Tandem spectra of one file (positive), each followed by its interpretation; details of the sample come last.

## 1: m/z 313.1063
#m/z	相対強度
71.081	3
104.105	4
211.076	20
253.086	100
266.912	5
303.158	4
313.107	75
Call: Ion formula probably C18H17O5+. This ion alone may not settle the call. Confidence 0.63. Retention time: 3.9 min.
Peak assignments: 211.076 C14H11O2+; 253.086 C16H13O3+ (C2H4O2 lost); 313.107 precursor

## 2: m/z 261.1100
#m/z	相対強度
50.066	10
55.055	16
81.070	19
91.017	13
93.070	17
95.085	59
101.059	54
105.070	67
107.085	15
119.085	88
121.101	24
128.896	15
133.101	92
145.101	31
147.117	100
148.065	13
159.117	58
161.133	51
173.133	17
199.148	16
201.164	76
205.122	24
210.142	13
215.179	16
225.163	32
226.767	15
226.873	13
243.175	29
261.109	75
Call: Ion formula probably C13H18NaO4+. A better scan would help confirm this. Confidence 0.72. Retention time: 4.3 min.
Peak assignments: 55.055 C4H7+; 81.070 C6H9+; 93.070 C7H9+; 95.085 C7H11+; 101.059 C5H9O2+; 105.070 C8H9+; 107.085 C8H11+; 119.085 C9H11+; 121.101 C9H13+; 133.101 C10H13+; 145.101 C11H13+; 147.117 C11H15+; 159.117 C12H15+; 261.109 precursor

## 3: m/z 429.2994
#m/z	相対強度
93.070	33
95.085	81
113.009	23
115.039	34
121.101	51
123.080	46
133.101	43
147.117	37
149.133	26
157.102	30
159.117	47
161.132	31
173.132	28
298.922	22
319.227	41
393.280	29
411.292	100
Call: Ion formula probably C27H41O4+. Confidence 0.78. Retention time: 4.2 min.
Peak assignments: 93.070 C7H9+; 95.085 C7H11+; 115.039 C5H7O3+; 121.101 C9H13+; 123.080 C8H11O+; 133.101 C10H13+; 147.117 C11H15+; 149.133 C11H17+; 157.102 C12H13+; 159.117 C12H15+; 161.132 C12H17+; 173.132 C13H17+; 319.227 C20H31O3+; 393.280 C27H37O2+ (2 H2O lost)
Chance of each structure for C27H40O4 [M+H]+: C=C1CCC(O)CC1=CC=C1CCCC2(C)C1CCC2C(C)CC1CC(C)(O)C(=O)O1 14%; other 86%

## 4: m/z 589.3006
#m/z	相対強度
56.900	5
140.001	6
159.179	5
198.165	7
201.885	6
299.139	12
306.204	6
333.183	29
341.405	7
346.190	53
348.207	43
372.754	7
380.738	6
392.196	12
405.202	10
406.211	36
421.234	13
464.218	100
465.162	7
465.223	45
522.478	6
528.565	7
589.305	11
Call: C33H41N4O6+; most likely C33H40N4O6 as [M+H]+. No structure assigned. Class: Tetrapyrroles and derivatives. Confidence 0.82. Retention time: 4.3 min.
Peak assignments: 299.139 C17H19N2O3+; 333.183 C21H23N3O+•; 346.190 C22H24N3O+; 348.207 C22H26N3O+; 392.196 C23H26N3O3+; 405.202 C21H29N2O6+; 406.211 C24H28N3O3+; 421.234 C22H33N2O6+; 464.218 C26H30N3O5+; 589.305 precursor
Chance of each structure for C33H40N4O6 [M+H]+: CC=C1C(=CC2=NC(=Cc3[nH]c(CC4NC(=O)C(CC)=C4C)c(C)c3CCC(=O)O)C(CCC(=O)O)=C2C)NC(=O)C1C (in silico) 10%; other 90%

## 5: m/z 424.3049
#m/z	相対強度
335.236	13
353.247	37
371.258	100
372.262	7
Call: Likely 3-Dehydrocholic acid, CC(CCC(=O)O)C1CCC2C3C(O)CC4CC(=O)CCC4(C)C3CC(O)C12C or a close isomer (C24H38O5, [M+NH4]+). Confidence 0.87. Retention time: 4.2 min.
Peak assignments: 335.236 C24H31O+ (H11NO4 lost); 353.247 C24H33O2+ (H9NO3 lost); 371.258 C24H35O3+ (2 H2O + NH3 lost)
Chance of each structure for C24H38O5 [M+NH4]+: 3-Dehydrocholic acid, CC(CCC(=O)O)C1CCC2C3C(O)CC4CC(=O)CCC4(C)C3CC(O)C12C 39%; other 61%

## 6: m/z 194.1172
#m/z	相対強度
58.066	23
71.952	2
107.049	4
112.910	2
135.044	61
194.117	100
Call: [M]+ of C11H16NO2; best candidate, uncertain: (4-carboxyphenyl)methyl-trimethylazanium, C[N+](C)(C)Cc1ccc(C(=O)O)cc1. Confidence 0.57. Retention time: 3.9 min.
Peak assignments: 58.066 C3H8N+; 107.049 C7H7O+ (C4H9NO lost); 135.044 C8H7O2+ (C3H9N lost); 194.117 precursor
Chance of each structure for C11H16NO2 [M]+: (4-carboxyphenyl)methyl-trimethylazanium, C[N+](C)(C)Cc1ccc(C(=O)O)cc1 57%; (3-carboxyphenyl)methyl-trimethylazanium, C[N+](C)(C)Cc1cccc(C(=O)O)c1 6%; other 37%

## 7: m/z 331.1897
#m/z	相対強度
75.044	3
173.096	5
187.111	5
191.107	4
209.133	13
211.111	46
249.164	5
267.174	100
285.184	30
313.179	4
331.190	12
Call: Tentatively 15-Hydroxy-7-oxodehydroabietic acid, CC(C)(O)c1ccc2c(c1)C(=O)CC1C(C)(C(=O)O)CCCC21C or a related isomer (C20H26O4, [M+H]+). Confidence 0.65. Retention time: 3.8 min.
Peak assignments: 173.096 C12H13O+; 187.111 C13H15O+; 209.133 C16H17+; 211.111 C15H15O+; 249.164 C19H21+ (CH6O4 lost); 267.174 C19H23O+ (CH2O2 + H2O lost); 285.184 C19H25O2+ (CH2O2 lost); 331.190 precursor
Chance of each structure for C20H26O4 [M+H]+: 15-Hydroxy-7-oxodehydroabietic acid, CC(C)(O)c1ccc2c(c1)C(=O)CC1C(C)(C(=O)O)CCCC21C 24%; C=C(CO)c1ccc2c(c1)C(O)CC1C(C)(C(=O)O)CCCC21C 12%; other 64%

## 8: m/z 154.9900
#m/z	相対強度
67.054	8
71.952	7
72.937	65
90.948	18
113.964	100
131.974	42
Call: Reads as inorganic or metal-containing ion. Confidence 0.80. Retention time: 4.4 min.

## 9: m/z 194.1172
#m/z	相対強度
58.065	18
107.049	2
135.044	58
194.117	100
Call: [M]+ of C11H16NO2; best candidate, uncertain: (4-carboxyphenyl)methyl-trimethylazanium, C[N+](C)(C)Cc1ccc(C(=O)O)cc1. Confidence 0.58. Retention time: 4.4 min.
Peak assignments: 58.065 C3H8N+; 135.044 C8H7O2+ (C3H9N lost); 194.117 precursor
Chance of each structure for C11H16NO2 [M]+: (4-carboxyphenyl)methyl-trimethylazanium, C[N+](C)(C)Cc1ccc(C(=O)O)cc1 58%; (3-carboxyphenyl)methyl-trimethylazanium, C[N+](C)(C)Cc1cccc(C(=O)O)c1 6%; other 36%

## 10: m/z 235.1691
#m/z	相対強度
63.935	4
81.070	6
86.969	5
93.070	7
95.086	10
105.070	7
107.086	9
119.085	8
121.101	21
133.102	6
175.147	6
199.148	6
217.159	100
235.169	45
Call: Tentatively Valerenic acid, CC(=CC1CCC(C)C2CCC(C)=C12)C(=O)O or a related isomer (C15H22O2, [M+H]+). Confidence 0.55. Retention time: 4.3 min.
Peak assignments: 81.070 C6H9+; 93.070 C7H9+; 95.086 C7H11+; 105.070 C8H9+; 107.086 C8H11+; 119.085 C9H11+; 121.101 C9H13+; 133.102 C10H13+; 199.148 C15H19+ (2 H2O lost); 217.159 C15H21O+ (H2O lost); 235.169 precursor
Chance of each structure for C15H22O2 [M+H]+: Valerenic acid, CC(=CC1CCC(C)C2CCC(C)=C12)C(=O)O 42%; other 58%

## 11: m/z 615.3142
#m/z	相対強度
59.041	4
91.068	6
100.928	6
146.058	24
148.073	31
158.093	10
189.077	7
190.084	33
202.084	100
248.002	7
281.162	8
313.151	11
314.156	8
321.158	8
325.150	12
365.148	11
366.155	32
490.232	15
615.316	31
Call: [M+Na]+ of C33H44N4O6; best candidate, uncertain: Urobilinogen, CCC1=C(C)C(Cc2[nH]c(Cc3[nH]c(CC4NC(=O)C(C)=C4CC)c(C)c3CCC(=O)O)c(CCC(=O)O)c2C)NC1=O. Confidence 0.67. Retention time: 3.8 min.
Peak assignments: 146.058 C7H9NNaO+; 148.073 C7H11NNaO+; 158.093 C9H13NNa+; 190.084 C9H13NNaO2+; 202.084 C10H13NNaO2+; 281.162 C16H22N2NaO+; 325.150 C14H21N4O5+; 615.316 precursor
Chance of each structure for C33H44N4O6 [M+Na]+: Urobilinogen, CCC1=C(C)C(Cc2[nH]c(Cc3[nH]c(CC4NC(=O)C(C)=C4CC)c(C)c3CCC(=O)O)c(CCC(=O)O)c2C)NC1=O 67%; CCC1=C(C)C(Cc2[nH]c(Cc3[nH]c(CC4NC(=O)C(CC)=C4C)c(C)c3CCC(=O)O)c(CCC(=O)O)c2C)NC1=O 8%; other 25%

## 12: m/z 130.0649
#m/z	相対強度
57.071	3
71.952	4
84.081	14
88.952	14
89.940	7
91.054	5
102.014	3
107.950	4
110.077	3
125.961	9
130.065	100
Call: Low-mass fragments fit 91.054 C7H7+, 57.071 C4H9+. Often a marker: 91.054 (benzyl or tropylium); isomers are possible. No formula scored well. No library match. Retention time: 4.3 min.

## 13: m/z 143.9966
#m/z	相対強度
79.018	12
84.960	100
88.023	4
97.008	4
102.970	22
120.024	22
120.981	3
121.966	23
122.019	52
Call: Reads as inorganic or metal-containing ion. A better scan would help confirm this. Confidence 0.78. Retention time: 4.2 min.

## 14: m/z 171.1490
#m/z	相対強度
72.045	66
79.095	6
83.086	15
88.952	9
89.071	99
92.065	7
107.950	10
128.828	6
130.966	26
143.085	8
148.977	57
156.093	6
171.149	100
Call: [M+H]+ of C9H18N2O; best candidate, uncertain: 3-Cyclohexyl-1,1-dimethylurea, CN(C)C(=O)NC1CCCCC1. Confidence 0.54. Retention time: 4.2 min.
Peak assignments: 72.045 C3H6NO+ (C6H13N lost); 83.086 C6H11+ (C3H8N2O lost); 89.071 C3H9N2O+ (C6H10 lost); 171.149 precursor
Chance of each structure for C9H18N2O [M+H]+: 3-Cyclohexyl-1,1-dimethylurea, CN(C)C(=O)NC1CCCCC1 54%; other 46%

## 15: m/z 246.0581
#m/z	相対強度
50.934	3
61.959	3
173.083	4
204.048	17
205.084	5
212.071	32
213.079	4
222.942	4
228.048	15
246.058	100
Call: C13H12NO2S+; most likely C13H11NO2S as [M+H]+. No structure assigned. Confidence 0.74. Retention time: 3.9 min.
Peak assignments: 173.083 C11H11NO+•; 204.048 C11H10NOS+ (C2H2O lost); 212.071 C13H10NO2+ (H2S lost); 213.079 C13H11NO2+•; 228.048 C13H10NOS+ (H2O lost); 246.058 precursor

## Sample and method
Organism or sample type: Mus musculus
Mass spectrometer: Q Exactive
Study design: Male C57BL/6N mice were immunized with heat-killed Mycobacterium vaccae or vehicle, then kept under normal light:dark cycles or chronic disruption of rhythms, with some exposed to social defeat. Fecal metabolomes were profiled by LC-MS/MS on days -1, 48 and 62 to test effects of immunization and rhythm disruption.
Run details: method: C18 reverse phase, positive mode, Q Exactive; social defeat: SHC; time: day 48; strain: C57BL/6N; latitude and longitude as deposited: 40.10 N, 107.25 W; setting: chronic disruption of rhythms; material: feces; treatment: vehicle (borate-buffered saline)
Data set: ONR Primary - Stool
